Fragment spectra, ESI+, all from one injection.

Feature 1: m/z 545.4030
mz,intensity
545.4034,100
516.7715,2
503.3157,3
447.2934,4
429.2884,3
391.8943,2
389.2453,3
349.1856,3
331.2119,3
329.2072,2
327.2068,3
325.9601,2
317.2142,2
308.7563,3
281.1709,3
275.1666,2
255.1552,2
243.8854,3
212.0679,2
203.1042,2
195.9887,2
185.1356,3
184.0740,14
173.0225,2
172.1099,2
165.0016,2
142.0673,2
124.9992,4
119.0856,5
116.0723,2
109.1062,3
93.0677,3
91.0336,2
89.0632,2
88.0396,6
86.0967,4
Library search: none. Formula: undetermined. Small ions: 119.0856 C9H11+, 116.0723 C5H10NO2+, 88.0396 C3H6NO2+, 86.0967 C5H12N+. Eluted at 247 s.

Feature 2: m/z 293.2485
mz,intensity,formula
249.8949,6,
243.2152,8,
205.9196,8,
191.0102,7,
170.9184,5,
165.1285,7,C11H17O+
164.1149,6,
161.1266,10,
159.0319,9,
155.0008,6,
151.1083,9,
149.1361,7,
149.0269,8,
140.9784,6,
122.0776,10,
121.0651,17,C8H9O+
119.0820,7,
109.0999,7,
107.0857,32,C8H11+
105.0758,6,
105.0459,7,
102.8613,9,
100.1032,5,
99.1245,7,
97.1043,8,
95.0846,36,C7H11+
95.0565,7,
93.0708,10,C7H9+
91.0534,18,C7H7+
86.0971,6,
83.0859,8,C6H11+
83.0500,12,C5H7O+
82.0727,8,
81.0702,100,C6H9+
81.0366,11,
79.0554,22,C6H7+
A weak lead: FA 19:3, C19H32O2, [M+H]+. Confidence 0.56. Eluted at 239 s.

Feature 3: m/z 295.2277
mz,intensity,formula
293.2088,13,
277.2201,31,
183.1362,15,
179.1427,18,C12H19O+
168.1530,10,
165.1276,10,C11H17O+
162.1414,10,
161.1315,17,
153.1241,18,
151.1124,39,C10H15O+
149.1315,11,
147.1166,20,C11H15+
147.0009,9,
145.1027,18,C11H13+
135.1164,16,C10H15+
133.1037,33,
123.1173,12,C9H15+
121.0632,10,
119.0834,32,
119.0650,9,
109.0999,19,
109.0652,16,C7H9O+
107.0867,31,C8H11+
107.0506,17,C7H7O+
105.0682,36,
105.0448,29,
99.0798,20,C6H11O+
97.0637,14,
95.0845,33,
95.0497,27,C6H7O+
93.0703,67,C7H9+
91.0551,48,C7H7+
83.0510,18,
81.0704,40,C6H9+
81.0325,100,C5H5O+
79.0530,52,
Ion formula C18H31O3+; adduct and structure open. This scan alone may not settle the call. Confidence 0.97. Eluted at 225 s.

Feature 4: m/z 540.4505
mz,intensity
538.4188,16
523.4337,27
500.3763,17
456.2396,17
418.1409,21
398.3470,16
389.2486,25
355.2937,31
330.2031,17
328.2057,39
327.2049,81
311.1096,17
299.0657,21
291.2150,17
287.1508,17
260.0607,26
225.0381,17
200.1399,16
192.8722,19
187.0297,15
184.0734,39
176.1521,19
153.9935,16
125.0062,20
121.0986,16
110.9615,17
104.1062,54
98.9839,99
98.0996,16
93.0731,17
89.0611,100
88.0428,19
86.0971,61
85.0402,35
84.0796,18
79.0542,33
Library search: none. Formula: undetermined. Small ions: 104.1062 C5H14NO+, 89.0611 C4H9O2+, 86.0971 C5H12N+, 85.0402 C3H5N2O+, 79.0542 C6H7+. Eluted at 248 s.

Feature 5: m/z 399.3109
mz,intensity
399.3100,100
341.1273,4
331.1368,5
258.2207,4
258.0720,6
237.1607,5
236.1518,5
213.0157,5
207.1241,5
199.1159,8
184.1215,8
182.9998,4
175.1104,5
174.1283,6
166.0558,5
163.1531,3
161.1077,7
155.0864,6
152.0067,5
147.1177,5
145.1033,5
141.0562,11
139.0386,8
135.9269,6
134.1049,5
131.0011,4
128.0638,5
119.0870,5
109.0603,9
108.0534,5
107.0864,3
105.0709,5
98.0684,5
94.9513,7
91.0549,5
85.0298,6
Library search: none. Formula: undetermined. Small ions: 174.1283 C12H16N+, 161.1077 C10H13N2+, 155.0864 C12H11+, 147.1177 C11H15+, 119.0870 C9H11+, 107.0864 C8H11+, 105.0709 C8H9+, 91.0549 C7H7+, 85.0298 C4H5O2+. Eluted at 243 s.

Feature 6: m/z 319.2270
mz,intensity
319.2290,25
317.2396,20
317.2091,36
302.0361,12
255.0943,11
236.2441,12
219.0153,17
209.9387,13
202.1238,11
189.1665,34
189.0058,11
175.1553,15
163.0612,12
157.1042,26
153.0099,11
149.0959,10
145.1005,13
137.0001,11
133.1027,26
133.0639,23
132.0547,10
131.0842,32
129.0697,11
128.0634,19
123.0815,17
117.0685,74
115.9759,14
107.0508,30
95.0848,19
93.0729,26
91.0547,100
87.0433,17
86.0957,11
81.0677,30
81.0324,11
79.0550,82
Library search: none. Formula: undetermined. Small ions: 133.1027 C10H13+, 107.0508 C7H7O+, 91.0547 C7H7+, 87.0433 C4H7O2+, 86.0957 C5H12N+, 79.0550 C6H7+. Eluted at 228 s.

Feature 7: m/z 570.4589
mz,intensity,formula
570.4608,14,C29H64NO9+ (precursor)
398.1987,8,
371.2267,13,C16H35O9+
311.3154,7,
283.1797,7,
274.0159,8,
232.1254,6,
222.1459,7,
216.1447,8,
192.0848,8,
192.0356,6,
184.0750,23,
183.1154,7,
177.1139,24,C8H17O4+
171.1221,8,
162.9765,8,
162.1018,7,
161.1464,9,
156.9944,8,
133.0868,46,C6H13O3+
132.0906,9,
127.0363,8,
124.9989,18,
116.9995,10,
107.0715,16,C4H11O3+
98.9847,27,
91.0555,16,C7H7+
90.0582,8,
89.0607,100,C4H9O2+
88.0392,12,
87.0645,6,
87.0439,19,C4H7O2+
86.0974,25,
85.1053,7,
81.0674,10,
80.0501,7,
Ion formula probably C29H64NO9+. This spectrum alone may not be enough to confirm it. Confidence 0.55. Eluted at 238 s.

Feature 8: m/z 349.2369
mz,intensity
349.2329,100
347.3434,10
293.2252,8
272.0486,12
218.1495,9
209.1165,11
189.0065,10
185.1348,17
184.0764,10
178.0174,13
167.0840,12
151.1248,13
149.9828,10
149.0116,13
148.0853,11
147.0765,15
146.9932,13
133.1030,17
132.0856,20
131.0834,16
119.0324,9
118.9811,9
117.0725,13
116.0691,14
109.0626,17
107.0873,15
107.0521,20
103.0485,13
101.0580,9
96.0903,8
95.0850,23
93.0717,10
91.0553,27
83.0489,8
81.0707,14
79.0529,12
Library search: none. Formula: undetermined. Small ions: 151.1248 C9H15N2+, 147.0765 C5H11N2O3+, 133.1030 C10H13+, 107.0873 C8H11+, 91.0553 C7H7+, 81.0707 C6H9+. Eluted at 223 s.

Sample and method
Organism: Mus musculus
Mass spectrometer: maXis
Preparation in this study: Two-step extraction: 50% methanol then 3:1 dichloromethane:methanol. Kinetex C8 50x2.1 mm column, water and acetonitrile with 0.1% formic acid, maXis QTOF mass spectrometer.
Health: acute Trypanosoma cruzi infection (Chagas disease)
Material: heart tissue
Title: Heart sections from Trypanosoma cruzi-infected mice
